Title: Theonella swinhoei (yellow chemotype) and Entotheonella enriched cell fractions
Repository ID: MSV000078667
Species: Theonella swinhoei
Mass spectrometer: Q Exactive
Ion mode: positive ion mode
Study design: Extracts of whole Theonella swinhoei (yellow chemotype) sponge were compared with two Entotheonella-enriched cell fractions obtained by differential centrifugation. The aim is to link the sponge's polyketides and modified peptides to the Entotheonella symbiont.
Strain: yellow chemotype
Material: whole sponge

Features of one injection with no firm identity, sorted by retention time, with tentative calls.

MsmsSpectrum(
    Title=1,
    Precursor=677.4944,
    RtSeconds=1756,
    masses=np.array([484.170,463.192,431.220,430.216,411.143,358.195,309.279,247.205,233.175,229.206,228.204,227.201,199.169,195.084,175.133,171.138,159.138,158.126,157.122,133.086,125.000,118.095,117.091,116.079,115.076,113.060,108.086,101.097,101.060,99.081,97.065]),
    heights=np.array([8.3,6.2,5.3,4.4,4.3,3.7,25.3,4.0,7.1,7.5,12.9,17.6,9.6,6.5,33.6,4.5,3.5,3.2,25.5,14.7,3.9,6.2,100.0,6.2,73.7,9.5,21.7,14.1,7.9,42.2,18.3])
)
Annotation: Fragments with one fitting formula: 117.091 C6H13O2+, 115.076 C6H11O2+, 113.060 C6H9O2+, 101.097 C6H13O+, 101.060 C5H9O2+, 99.081 C6H11O+, 97.065 C6H9O+. Formula: undetermined. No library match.

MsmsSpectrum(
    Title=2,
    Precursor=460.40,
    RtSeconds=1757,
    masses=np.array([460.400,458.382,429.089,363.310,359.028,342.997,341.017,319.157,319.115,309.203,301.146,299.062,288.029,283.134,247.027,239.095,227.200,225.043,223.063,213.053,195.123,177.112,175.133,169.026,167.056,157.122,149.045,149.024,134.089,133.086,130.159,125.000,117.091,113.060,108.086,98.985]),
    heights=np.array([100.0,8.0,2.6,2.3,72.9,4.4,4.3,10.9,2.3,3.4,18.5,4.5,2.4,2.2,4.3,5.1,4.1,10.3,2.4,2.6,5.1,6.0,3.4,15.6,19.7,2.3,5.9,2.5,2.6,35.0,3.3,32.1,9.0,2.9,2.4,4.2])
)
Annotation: Reads as siloxane background ion.

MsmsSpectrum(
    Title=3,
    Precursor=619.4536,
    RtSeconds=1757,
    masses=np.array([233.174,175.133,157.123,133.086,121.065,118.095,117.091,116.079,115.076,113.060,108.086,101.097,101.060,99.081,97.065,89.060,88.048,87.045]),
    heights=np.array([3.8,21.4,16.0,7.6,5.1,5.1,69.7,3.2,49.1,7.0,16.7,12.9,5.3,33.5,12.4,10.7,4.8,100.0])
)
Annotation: Fragments with one fitting formula: 121.065 C8H9O+, 117.091 C6H13O2+, 115.076 C6H11O2+, 113.060 C6H9O2+, 101.097 C6H13O+, 101.060 C5H9O2+, 99.081 C6H11O+, 97.065 C6H9O+, 89.060 C4H9O2+, 87.045 C4H7O2+. Formula: undetermined. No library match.

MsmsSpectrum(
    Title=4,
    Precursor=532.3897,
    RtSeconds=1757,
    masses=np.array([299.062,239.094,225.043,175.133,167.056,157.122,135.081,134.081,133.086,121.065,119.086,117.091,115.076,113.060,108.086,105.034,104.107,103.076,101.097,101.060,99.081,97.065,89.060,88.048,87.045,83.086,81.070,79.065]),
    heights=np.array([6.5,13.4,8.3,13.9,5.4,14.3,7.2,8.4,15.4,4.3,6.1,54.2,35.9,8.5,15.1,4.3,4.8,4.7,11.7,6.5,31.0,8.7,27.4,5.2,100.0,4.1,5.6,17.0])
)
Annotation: Fragments with one fitting formula: 134.081 C5H12NO3+, 117.091 C6H13O2+, 115.076 C6H11O2+, 113.060 C6H9O2+, 101.097 C6H13O+, 101.060 C5H9O2+, 99.081 C6H11O+, 97.065 C6H9O+, 89.060 C4H9O2+, 87.045 C4H7O2+, 81.070 C6H9+. Often a marker: 89.060 (polyethylene glycol unit); isomers are possible. Formula: undetermined. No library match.

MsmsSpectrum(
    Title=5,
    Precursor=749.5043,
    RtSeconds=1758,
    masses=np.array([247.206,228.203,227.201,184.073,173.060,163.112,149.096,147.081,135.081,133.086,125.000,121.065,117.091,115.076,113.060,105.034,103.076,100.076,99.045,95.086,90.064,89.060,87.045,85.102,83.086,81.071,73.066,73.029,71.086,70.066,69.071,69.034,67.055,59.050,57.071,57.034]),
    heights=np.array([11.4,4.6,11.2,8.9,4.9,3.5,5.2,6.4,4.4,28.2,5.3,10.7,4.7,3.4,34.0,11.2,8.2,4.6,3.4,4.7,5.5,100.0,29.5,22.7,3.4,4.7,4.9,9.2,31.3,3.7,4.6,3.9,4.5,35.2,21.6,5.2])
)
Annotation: Fragments with one fitting formula: 121.065 C8H9O+, 113.060 C6H9O2+, 103.076 C5H11O2+, 89.060 C4H9O2+, 87.045 C4H7O2+, 85.102 C6H13+, 73.029 C3H5O2+, 71.086 C5H11+. Often a marker: 89.060 (polyethylene glycol unit); isomers are possible. Formula: undetermined. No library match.

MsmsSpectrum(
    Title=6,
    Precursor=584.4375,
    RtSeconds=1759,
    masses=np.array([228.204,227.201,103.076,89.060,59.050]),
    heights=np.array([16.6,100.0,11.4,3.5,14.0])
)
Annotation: Fragments with one fitting formula: 103.076 C5H11O2+, 59.050 C3H7O+. Formula: undetermined. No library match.

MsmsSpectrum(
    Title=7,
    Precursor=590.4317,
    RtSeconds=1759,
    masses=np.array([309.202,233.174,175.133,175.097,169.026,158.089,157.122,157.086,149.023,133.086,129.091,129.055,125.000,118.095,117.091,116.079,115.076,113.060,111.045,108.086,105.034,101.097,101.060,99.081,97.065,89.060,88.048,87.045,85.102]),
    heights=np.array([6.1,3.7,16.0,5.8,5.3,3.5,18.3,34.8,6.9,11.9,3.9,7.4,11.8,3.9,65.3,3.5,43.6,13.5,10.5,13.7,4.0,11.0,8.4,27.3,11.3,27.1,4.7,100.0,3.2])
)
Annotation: Fragments with one fitting formula: 129.055 C6H9O3+, 117.091 C6H13O2+, 115.076 C6H11O2+, 113.060 C6H9O2+, 111.045 C6H7O2+, 101.097 C6H13O+, 101.060 C5H9O2+, 99.081 C6H11O+, 97.065 C6H9O+, 89.060 C4H9O2+, 87.045 C4H7O2+. Often a marker: 89.060 (polyethylene glycol unit); isomers are possible. Formula: undetermined. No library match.

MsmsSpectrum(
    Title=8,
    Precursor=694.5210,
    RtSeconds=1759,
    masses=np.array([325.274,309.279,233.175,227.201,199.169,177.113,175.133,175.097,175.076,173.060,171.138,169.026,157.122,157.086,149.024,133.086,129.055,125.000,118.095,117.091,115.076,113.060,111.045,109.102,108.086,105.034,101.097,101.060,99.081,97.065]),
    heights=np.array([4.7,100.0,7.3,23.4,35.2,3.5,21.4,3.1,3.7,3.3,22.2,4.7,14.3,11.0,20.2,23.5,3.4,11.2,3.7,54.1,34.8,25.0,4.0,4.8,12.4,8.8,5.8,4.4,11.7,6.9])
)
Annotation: Fragments with one fitting formula: 117.091 C6H13O2+, 115.076 C6H11O2+, 113.060 C6H9O2+, 101.097 C6H13O+, 99.081 C6H11O+, 97.065 C6H9O+. Formula: undetermined. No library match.

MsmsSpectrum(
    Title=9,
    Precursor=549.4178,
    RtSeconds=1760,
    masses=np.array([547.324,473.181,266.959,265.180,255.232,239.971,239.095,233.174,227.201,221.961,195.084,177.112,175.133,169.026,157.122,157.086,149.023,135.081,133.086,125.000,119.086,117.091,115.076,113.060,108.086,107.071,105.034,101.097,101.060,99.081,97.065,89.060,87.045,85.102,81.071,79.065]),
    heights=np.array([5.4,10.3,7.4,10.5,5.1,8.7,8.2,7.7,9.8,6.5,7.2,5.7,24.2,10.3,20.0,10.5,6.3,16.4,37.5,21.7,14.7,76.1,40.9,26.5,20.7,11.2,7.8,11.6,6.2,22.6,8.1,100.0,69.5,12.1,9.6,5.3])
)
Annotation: Fragments with one fitting formula: 119.086 C9H11+, 117.091 C6H13O2+, 115.076 C6H11O2+, 113.060 C6H9O2+, 107.071 C4H11O3+, 101.097 C6H13O+, 101.060 C5H9O2+, 99.081 C6H11O+, 97.065 C6H9O+, 89.060 C4H9O2+, 87.045 C4H7O2+, 85.102 C6H13+, 81.071 C6H9+. Often a marker: 89.060 (polyethylene glycol unit); isomers are possible. Formula: undetermined. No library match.

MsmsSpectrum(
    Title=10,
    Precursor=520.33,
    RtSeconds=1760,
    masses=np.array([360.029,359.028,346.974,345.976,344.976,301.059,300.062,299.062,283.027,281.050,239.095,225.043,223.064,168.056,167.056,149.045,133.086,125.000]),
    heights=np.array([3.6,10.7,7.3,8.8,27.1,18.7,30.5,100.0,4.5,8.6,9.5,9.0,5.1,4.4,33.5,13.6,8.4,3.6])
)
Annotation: Reads as siloxane background ion.

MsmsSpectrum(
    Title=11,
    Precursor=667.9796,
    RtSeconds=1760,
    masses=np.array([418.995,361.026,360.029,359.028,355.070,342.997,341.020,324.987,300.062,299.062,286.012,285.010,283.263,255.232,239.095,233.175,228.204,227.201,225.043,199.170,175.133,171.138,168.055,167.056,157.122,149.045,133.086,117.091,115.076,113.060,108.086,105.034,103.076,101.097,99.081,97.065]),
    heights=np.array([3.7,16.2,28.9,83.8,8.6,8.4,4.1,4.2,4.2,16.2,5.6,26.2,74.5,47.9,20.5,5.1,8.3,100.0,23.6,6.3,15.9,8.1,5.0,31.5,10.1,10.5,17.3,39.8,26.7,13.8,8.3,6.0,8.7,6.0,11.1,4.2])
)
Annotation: Fragments with one fitting formula: 117.091 C6H13O2+, 115.076 C6H11O2+, 113.060 C6H9O2+, 103.076 C5H11O2+, 101.097 C6H13O+, 99.081 C6H11O+. Formula: undetermined. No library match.

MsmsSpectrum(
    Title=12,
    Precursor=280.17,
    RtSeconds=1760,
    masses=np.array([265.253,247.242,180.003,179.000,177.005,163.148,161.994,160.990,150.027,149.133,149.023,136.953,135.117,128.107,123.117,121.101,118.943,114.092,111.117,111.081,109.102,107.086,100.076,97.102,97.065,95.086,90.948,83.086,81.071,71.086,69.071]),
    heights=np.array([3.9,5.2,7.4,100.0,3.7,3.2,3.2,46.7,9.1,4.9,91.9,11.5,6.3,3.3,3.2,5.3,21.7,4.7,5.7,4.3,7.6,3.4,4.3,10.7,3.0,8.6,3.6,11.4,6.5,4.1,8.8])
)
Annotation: Fragments with one fitting formula: 135.117 C10H15+, 121.101 C9H13+, 111.117 C8H15+, 109.102 C8H13+, 97.102 C7H13+, 95.086 C7H11+, 83.086 C6H11+, 81.071 C6H9+, 69.071 C5H9+. Formula: undetermined. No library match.

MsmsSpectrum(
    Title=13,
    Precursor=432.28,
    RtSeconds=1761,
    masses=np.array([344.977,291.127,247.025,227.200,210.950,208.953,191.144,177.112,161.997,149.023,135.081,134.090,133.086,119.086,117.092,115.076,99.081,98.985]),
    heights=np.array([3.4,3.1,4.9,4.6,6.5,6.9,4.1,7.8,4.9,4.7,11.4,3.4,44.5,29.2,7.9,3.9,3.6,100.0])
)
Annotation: Fragments with one fitting formula: 135.081 C9H11O+, 119.086 C9H11+, 117.092 C6H13O2+. Formula: undetermined. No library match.

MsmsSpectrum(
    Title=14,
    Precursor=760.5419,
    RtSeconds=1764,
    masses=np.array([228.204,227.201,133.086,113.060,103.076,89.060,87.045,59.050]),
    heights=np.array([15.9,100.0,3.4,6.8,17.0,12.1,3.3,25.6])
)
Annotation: Fragments with one fitting formula: 113.060 C6H9O2+, 103.076 C5H11O2+, 89.060 C4H9O2+. Formula: undetermined. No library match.

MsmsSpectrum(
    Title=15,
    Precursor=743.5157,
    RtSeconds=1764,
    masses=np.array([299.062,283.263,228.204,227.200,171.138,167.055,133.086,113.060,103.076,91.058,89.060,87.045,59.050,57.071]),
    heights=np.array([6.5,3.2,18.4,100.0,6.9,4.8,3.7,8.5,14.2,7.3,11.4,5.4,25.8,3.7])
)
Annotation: Fragments with one fitting formula: 113.060 C6H9O2+, 103.076 C5H11O2+, 89.060 C4H9O2+, 87.045 C4H7O2+, 59.050 C3H7O+. Formula: undetermined. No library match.

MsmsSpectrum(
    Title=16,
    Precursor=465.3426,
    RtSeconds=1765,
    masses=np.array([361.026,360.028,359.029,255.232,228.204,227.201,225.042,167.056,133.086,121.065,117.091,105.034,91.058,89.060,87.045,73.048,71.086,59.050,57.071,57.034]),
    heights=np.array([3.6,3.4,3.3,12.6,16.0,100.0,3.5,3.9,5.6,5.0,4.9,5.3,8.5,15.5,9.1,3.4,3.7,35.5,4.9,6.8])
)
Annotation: Fragments with one fitting formula: 89.060 C4H9O2+, 87.045 C4H7O2+, 59.050 C3H7O+. Often a marker: 89.060 (polyethylene glycol unit); isomers are possible. Formula: undetermined. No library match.
